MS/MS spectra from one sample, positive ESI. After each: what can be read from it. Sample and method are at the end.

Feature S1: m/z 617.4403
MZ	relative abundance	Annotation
81.070	59	C6H9+
93.070	55	C7H9+
95.050	36
95.086	62	C7H11+
107.086	44	C8H11+
109.101	65	C8H13+
119.086	42	C9H11+
121.101	46	C9H13+
123.118	37
133.101	48	C10H13+
145.028	212	C9H5O2+
145.103	37
157.104	36
165.128	40	C11H17O+
177.033	36
177.055	1000	C10H9O3+
178.058	105
205.162	36
213.076	45	C10H13O5+
273.189	36
305.210	74	C19H29O3+
447.346	43	C28H47O4+
Assignment: Ion formula probably C37H61O7+. tR 6.1 min.
Structure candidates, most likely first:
  COc1cc(C=CC(=O)OCC2COC(=O)CCCCCCCCCCCCCCCCCCCCCCCO2)ccc1O as [M+H]+ (0.20)
  COc1cc(C=CC(=O)OCCCCCCCCCCCCCCCCCCCCCCCC(=O)OCC(O)CO)ccc1O as [M+H-H2O]+ (0.06)
  not listed (0.74)

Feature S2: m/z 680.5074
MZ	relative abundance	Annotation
81.070	179	C6H9+
95.086	167	C7H11+
111.044	174	C6H7O2+
137.060	884	C8H9O2+
231.174	250	C16H23O+
249.185	214	C16H25O2+
277.179	1000	C17H25O3+
278.183	178
288.122	289	C16H18NO4+
295.190	374	C17H27O4+
306.133	398	C16H20NO5+
337.273	521	C21H37O3+
351.217	261	C20H31O5+
383.141	190
439.204	395
495.266	639
496.270	235
551.328	356
607.390	358
613.447	778	C38H61O6+ (CH9NO2 lost)
614.449	370
663.455	167
Assignment: Ion formula probably C39H70NO8+. tR 6.1 min.

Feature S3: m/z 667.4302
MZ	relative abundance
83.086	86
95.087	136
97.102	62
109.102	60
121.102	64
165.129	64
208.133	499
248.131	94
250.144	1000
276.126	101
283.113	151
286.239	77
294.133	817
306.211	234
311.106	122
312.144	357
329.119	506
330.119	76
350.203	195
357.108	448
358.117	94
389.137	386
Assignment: Fragments with one fitting formula: 97.102 C7H13+, 83.086 C6H11+. tR 6.1 min.

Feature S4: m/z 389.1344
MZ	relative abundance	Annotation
83.086	59	C6H11+
85.101	641	C6H13+
89.061	45	C4H9O2+
90.868	55
91.056	42
95.086	91	C7H11+
97.102	90	C7H13+
117.092	53
119.087	88
149.023	1000	C8H5O3+
157.103	75
171.119	48
255.118	66
283.110	76
300.691	57
311.106	65
329.113	413	C17H17N2O5+ (C2H4O2 lost)
330.121	59
357.115	313
389.137	58	precursor
Assignment: Ion formula probably C19H21N2O7+. A better scan would help confirm this. tR 6.1 min.

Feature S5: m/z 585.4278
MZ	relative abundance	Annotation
81.070	91	C6H9+
93.070	141	C7H9+
95.086	104	C7H11+
105.070	130	C8H9+
107.086	110	C8H11+
109.101	446	C8H13+
119.086	174	C9H11+
121.065	93	C8H9O+
121.101	149	C9H13+
133.101	111	C10H13+
137.062	71
145.101	161	C11H13+
147.117	85	C11H15+
157.101	106	C12H13+
159.117	86	C12H15+
165.055	174	C9H9O3+
183.065	99
193.050	353
197.133	73	C15H17+
205.159	88	C14H21O+
211.060	1000
267.122	124
Assignment: Ion formula probably C40H57O3+. A better scan would help confirm this. tR 6.1 min.

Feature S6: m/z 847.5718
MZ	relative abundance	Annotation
102.069	117
117.092	158
124.082	120
180.104	156
184.076	117	C12H10NO+
449.205	166
463.213	288	C29H27N4O2+
464.227	177	C34H28N2+•
475.221	208	C28H31N2O5+
481.234	130
517.231	117
527.229	303	C30H31N4O5+
528.240	125
535.236	365
536.240	328	C32H32N4O4+•
537.255	186
541.254	183
553.254	121
568.269	357	C33H36N4O5+•
569.281	1000
570.284	411
847.573	727	precursor
Assignment: Ion formula probably C53H75N4O5+. tR 6.1 min.

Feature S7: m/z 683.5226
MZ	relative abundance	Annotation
174.130	61
189.128	33
216.139	173	C14H18NO+
217.126	47
217.145	28
218.155	58	C14H20NO+
234.149	133	C14H20NO2+
244.133	208	C15H18NO2+
245.137	36
262.144	214	C15H20NO3+
263.150	36
266.139	28
272.128	71	C16H18NO3+
280.154	113	C15H22NO4+
290.138	168	C16H20NO4+
291.143	31
308.149	1000	C16H22NO5+
309.152	192
326.160	80	C16H24NO6+
364.212	84	C20H30NO5+
375.119	48
382.223	32
Assignment: Ion formula probably C38H71N2O8+. tR 6.1 min.

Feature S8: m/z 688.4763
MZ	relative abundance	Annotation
81.070	34	C6H9+
95.086	29	C7H11+
102.068	30
107.086	30	C8H11+
117.092	30
205.088	29	C15H11N+•
216.102	32	C13H14NO2+
216.142	32
244.137	108
251.092	235	C13H15O5+
252.095	146	C20H12+•
253.108	87	C13H17O5+
262.147	33
286.241	73
308.154	107
313.130	29	C18H19NO4+•
411.145	39
516.338	92
576.361	33	C31H53NaO8+•
628.456	174	C36H63NNaO6+ (C2H4O2 lost)
629.468	68	C38H63NO6+•
688.475	1000	precursor
Assignment: Ion formula probably C38H67NNaO8+. tR 6.2 min.

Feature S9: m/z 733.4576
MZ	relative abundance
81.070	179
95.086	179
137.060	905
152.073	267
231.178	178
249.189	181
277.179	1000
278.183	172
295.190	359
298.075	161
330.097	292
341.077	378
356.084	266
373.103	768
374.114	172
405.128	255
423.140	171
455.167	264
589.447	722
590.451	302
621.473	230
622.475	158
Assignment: Fragments with one fitting formula: 95.086 C7H11+, 81.070 C6H9+. tR 6.2 min.

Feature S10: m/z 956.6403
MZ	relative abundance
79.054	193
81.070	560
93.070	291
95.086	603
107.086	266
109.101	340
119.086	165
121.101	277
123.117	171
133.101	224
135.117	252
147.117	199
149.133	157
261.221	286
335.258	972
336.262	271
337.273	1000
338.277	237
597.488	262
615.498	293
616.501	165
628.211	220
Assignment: Fragments with one fitting formula: 149.133 C11H17+, 147.117 C11H15+, 135.117 C10H15+, 133.101 C10H13+, 123.117 C9H15+, 121.101 C9H13+, 119.086 C9H11+, 109.101 C8H13+, 107.086 C8H11+, 95.086 C7H11+, 93.070 C7H9+, 81.070 C6H9+, 79.054 C6H7+. tR 6.2 min.

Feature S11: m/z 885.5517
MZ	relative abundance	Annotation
459.217	131
461.240	94	C23H33N4O6+
473.235	200	C31H29N4O+
487.250	135
503.253	76	C30H35N2O5+
515.245	204
531.240	165	C33H31N4O3+
533.260	104
547.249	172	C36H35O5+
548.252	96
549.264	109	C36H37O5+
559.244	75
575.268	304
591.261	317	C35H35N4O5+
593.286	103
606.257	91
607.253	261	C35H35N4O6+
608.260	144
609.270	245	C35H37N4O6+
825.527	146
826.552	104	C54H72N3O4+ (CHNO2 lost)
885.553	1000	precursor
Assignment: Ion formula probably C55H73N4O6+. A better scan would help confirm this. tR 6.2 min.
Structure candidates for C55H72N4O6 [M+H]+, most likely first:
  Pheophytin-b, C=Cc1c(C)c2cc3nc(c4c5[nH]c(cc6nc(cc1[nH]2)C(C=O)=C6CC)c(C)c5C(=O)C4C(=O)OC)C(CCC(=O)OCC=C(C)CCCC(C)CCCC(C)CCCC(C)C)C3C (0.09)
  CC=C1c2cc3[nH]c4c(c3C)C(=O)C(C(=O)OC)=c4c3nc(cc4[nH]c(cc(n2)C1C)c(=C(C)O)c4C)C(C)C3CCC(=O)OCC=C(C)CCCC(C)CCCC(C)CCC=C(C)C (0.04)
  C=CC1=C(C)C2=NC1=CC1=NC(=CC3=C(C)C4C(=O)C(C(=O)OC)C(=C5NC(=C2)C(C)C5CCC(=O)OCC=C(C)CCCC(C)CCCC(C)CCCC(C)C)C4=N3)C(CC)=C1C=O (0.03)
  C=CC1=C(CO)c2cc3[nH]c(cc4nc(c5c6[nH]c(cc1n2)c(C)c6C(O)=C5C(=O)OC)C(CCC(=O)OCC=C(C)CCCC(C)CCCC(C)CCCC(C)C)C4C)c(C)c3C=C (0.03)
  C=CC1=C(C)c2cc3[nH]c(c4c5nc(cc6[nH]c(cc1n2)c(C=O)c6CC)C(C)=C5C(=O)C4C(=O)OC)C(CCC(=O)OCC=C(C)CCCC(C)CCCC(C)CCCC(C)C)C3C (0.03)
  not listed (0.78)

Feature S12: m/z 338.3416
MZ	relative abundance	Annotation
81.070	362	C6H9+
83.086	632	C6H11+
85.101	145	C6H13+
93.070	144	C7H9+
95.086	388	C7H11+
97.065	170	C6H9O+
97.101	609	C7H13+
100.076	195	C5H10NO+
107.086	170	C8H11+
109.101	273	C8H13+
111.081	171	C7H11O+
111.117	302	C8H15+
114.091	235	C6H12NO+
121.101	248	C9H13+
123.117	146	C9H15+
128.107	131	C7H14NO+
135.117	333	C10H15+
149.133	228	C11H17+
163.148	130	C12H19+
303.304	371	C22H39+ (H2O + NH3 lost)
321.315	416	C22H41O+ (NH3 lost)
338.342	1000	precursor
Assignment: C22H44NO+; most likely C22H43NO as [M+H]+. No structure assigned. Likely class: Fatty Acyls. tR 6.2 min.

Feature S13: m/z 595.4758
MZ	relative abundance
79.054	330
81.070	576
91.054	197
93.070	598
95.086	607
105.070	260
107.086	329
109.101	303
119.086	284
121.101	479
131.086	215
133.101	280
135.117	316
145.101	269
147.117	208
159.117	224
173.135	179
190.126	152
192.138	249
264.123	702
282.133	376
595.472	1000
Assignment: Fragments with one fitting formula: 159.117 C12H15+, 147.117 C11H15+, 145.101 C11H13+, 135.117 C10H15+, 133.101 C10H13+, 131.086 C10H11+, 121.101 C9H13+, 119.086 C9H11+, 109.101 C8H13+, 107.086 C8H11+, 105.070 C8H9+, 95.086 C7H11+, 93.070 C7H9+, 91.054 C7H7+, 81.070 C6H9+, 79.054 C6H7+. Possible markers: 91.054 (benzyl or tropylium). tR 6.2 min.

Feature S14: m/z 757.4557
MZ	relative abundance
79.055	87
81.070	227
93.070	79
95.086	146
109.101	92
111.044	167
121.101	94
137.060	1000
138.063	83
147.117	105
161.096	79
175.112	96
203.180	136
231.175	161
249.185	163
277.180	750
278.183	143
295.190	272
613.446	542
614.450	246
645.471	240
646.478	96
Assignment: Fragments with one fitting formula: 147.117 C11H15+, 121.101 C9H13+, 111.044 C6H7O2+, 109.101 C8H13+, 95.086 C7H11+, 93.070 C7H9+, 81.070 C6H9+, 79.055 C6H7+. tR 6.2 min.

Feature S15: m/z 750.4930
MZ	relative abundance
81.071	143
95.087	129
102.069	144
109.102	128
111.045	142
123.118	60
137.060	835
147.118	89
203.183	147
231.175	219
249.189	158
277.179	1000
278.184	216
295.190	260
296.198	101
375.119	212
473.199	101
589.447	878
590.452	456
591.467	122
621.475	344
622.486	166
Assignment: Not annotated. tR 6.2 min.

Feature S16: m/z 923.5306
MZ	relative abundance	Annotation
523.210	32
525.219	84	C35H29N2O3+
543.222	34
551.206	770
552.208	340
553.212	46
556.195	77
569.216	143	C33H30N4NaO4+
570.218	58
587.211	36
595.195	198	C34H28N4NaO5+
596.199	91
601.243	129
602.247	60
613.202	34
627.222	156	C35H32N4NaO6+
628.226	78
629.225	108	C36H34N2NaO7+
645.232	1000
646.235	423
647.236	82
923.529	315	precursor
Assignment: C55H72N4NaO7+; most likely C55H72N4O7 as [M+Na]+. No structure assigned. Likely class: Tetrapyrroles and derivatives. Another ion of the same compound would help confirm this. tR 6.2 min.

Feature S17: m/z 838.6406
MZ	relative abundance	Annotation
80.055	9
81.070	6	C6H9+
87.045	25	C4H7O2+
89.060	10
102.069	24
117.092	27
124.082	24
133.088	7
146.096	11	C10H12N+
168.109	8
190.121	9	C10H17NNaO+
194.082	7
255.047	6	C9H12NaO7+
338.280	10
362.163	6
406.188	8
447.356	10
500.331	29
613.492	26
658.579	7
675.286	7
838.638	1000	precursor
Assignment: Tentatively the lipid HexCer 40:1;O4 (C46H89NO10, [M+Na]+). Another ion of the same compound would help confirm this. tR 6.3 min.

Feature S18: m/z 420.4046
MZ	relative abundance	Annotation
83.086	11
85.101	177	C6H13+
89.060	1000
90.064	43
97.102	35
99.117	12
107.071	40
111.118	12
133.086	282
151.097	692	C6H15O4+
152.101	47
195.125	16
341.346	11
403.379	122	C24H51O4+ (NH3 lost)
404.388	35
Assignment: Tentatively 2-[2-(2-octadecoxyethoxy)ethoxy]ethanol, CCCCCCCCCCCCCCCCCCOCCOCCOCCO or a related isomer (C24H50O4, [M+NH4]+). tR 6.3 min.
Structure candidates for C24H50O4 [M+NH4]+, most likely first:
  2-[2-(2-octadecoxyethoxy)ethoxy]ethanol, CCCCCCCCCCCCCCCCCCOCCOCCOCCO (0.66)
  CC(C)CCCCCCCCCCCCCCCOCCOCCOCCO (in silico) (0.03)
  not listed (0.31)

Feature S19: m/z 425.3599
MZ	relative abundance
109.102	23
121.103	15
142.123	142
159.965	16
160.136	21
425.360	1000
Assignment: Composition C24H50NaO4+; not identified further. Another ion of the same compound would help confirm this. tR 6.3 min.

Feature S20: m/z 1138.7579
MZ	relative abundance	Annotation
83.049	115	C5H7O+
107.049	282	C7H7O+
149.062	160
163.112	554	C11H15O+
205.123	131	C13H17O2+
219.174	1000	C15H23O+
220.178	162
415.175	91	C23H27O7+
471.246	51
478.213	51
563.228	653
564.232	165
619.290	336
620.293	131
675.354	261	C40H51O9+
676.359	141	C40H52O9+•
729.288	157	C41H45O12+
730.304	88
731.416	238	C44H59O9+
732.418	122
785.369	68
787.497	64
Assignment: Ion formula probably C69H104NO12+. tR 6.3 min.
Structure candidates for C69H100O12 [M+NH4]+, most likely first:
  CC(C)(C)c1cc(CCC(=O)OC(OC(=O)CCc2cc(C(C)(C)C)c(O)c(C(C)(C)C)c2)(OC(=O)CCc2cc(C(C)(C)C)c(O)c(C(C)(C)C)c2)OC(=O)CCc2cc(C(C)(C)C)c(O)c(C(C)(C)C)c2)cc(C(C)(C)C)c1O (0.11)
  CC(C)(C)c1cc(CCC(=O)OCC(COC(=O)CCc2cc(C(C)(C)C)c(O)c(C(C)(C)C)c2)(COC(=O)CCc2cc(C(C)(C)C)c(O)c(C(C)(C)C)c2)COC(=O)CCc2cc(C(C)(C)C)c(O)c(C(C)(C)C)c2)ccc1O (0.09)
  not listed (0.80)

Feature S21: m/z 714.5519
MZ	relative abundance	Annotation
79.054	26
81.070	41	C6H9+
93.070	38
94.065	47	C6H8N+
95.085	37
107.086	29
119.086	31
121.101	45	C9H13+
135.117	29
233.226	29
245.226	40	C18H29+
250.253	76	C17H32N+
262.253	1000	C18H32N+
263.256	209
272.258	45	C16H34NO2+
280.263	78	C18H34NO+
504.477	27
516.477	148	C34H62NO2+
517.480	66
518.490	37
534.488	81	C34H64NO3+
535.491	36
Assignment: Tentatively the lipid HexCer 34:2;O3 (C40H75NO9, [M+H]+). tR 6.3 min.

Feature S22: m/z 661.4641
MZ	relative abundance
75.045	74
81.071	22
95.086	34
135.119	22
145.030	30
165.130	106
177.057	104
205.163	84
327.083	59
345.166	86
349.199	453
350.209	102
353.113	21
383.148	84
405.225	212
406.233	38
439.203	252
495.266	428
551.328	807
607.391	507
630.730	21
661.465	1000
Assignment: Ion formula probably C37H66NaO8+. Much of the strong signal is not assigned to this ion. tR 6.3 min.

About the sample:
Species: Zea mays with Bacillus subtilis
Mass spectrometer: Q-Exactive
Study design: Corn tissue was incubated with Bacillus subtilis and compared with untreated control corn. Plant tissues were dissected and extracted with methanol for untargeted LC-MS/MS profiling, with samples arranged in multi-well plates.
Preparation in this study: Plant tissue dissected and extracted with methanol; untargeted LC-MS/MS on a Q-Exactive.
Treatment: Bacillus subtilis inoculation
Extract: methanol
Material: corn plant tissue
Project: Corn-Bacillus Interaction V
Keywords: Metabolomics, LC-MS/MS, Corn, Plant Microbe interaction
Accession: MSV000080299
